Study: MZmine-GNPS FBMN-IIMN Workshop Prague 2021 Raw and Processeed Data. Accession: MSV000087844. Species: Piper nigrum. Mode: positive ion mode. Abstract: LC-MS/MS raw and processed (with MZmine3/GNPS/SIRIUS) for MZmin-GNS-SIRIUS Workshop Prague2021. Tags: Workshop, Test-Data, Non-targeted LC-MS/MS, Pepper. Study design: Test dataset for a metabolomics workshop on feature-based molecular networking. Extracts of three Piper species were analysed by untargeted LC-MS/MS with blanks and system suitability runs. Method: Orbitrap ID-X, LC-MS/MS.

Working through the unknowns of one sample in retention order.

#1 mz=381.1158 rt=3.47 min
144.0881 4
159.1172 4
189.0520 7 C9H10NaO3+
191.0312 29 C8H8NaO4+
201.0520 100 C10H10NaO3+
203.0670 8 C10H12NaO3+
381.1155 50 C16H22NaO9+ precursor
Interpretation: Likely formula C16H22O9 ([M+Na]+, ion C16H22NaO9+). (p = 0.72)

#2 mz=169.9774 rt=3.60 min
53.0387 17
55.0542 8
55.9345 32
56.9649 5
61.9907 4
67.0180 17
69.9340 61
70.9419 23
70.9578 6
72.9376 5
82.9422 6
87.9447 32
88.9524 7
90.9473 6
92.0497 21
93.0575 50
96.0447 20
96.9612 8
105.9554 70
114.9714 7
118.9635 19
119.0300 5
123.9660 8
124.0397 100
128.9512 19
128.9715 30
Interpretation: Reads as inorganic or metal-containing ion. A better scan would help confirm this. (p = 0.78)

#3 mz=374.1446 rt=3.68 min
69.0330 2
85.0280 10 C4H5O2+
97.0281 3
117.0332 3
145.0282 22 C9H5O2+
149.0601 2
177.0547 100 C10H9O3+
195.0654 3
Interpretation: Tentatively COc1cc(C=CC(=O)O)ccc1OC1OC(CO)C(O)C(O)C1O or a related isomer (C16H20O9, [M+NH4]+). (p = 0.61).
Candidates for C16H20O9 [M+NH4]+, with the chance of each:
COc1cc(C=CC(=O)O)ccc1OC1OC(CO)C(O)C(O)C1O 61%
Feruloyl Hexoside, COc1cc(C=CC(=O)OC2OC(CO)C(O)C(O)C2O)ccc1O 12%
not listed 27%
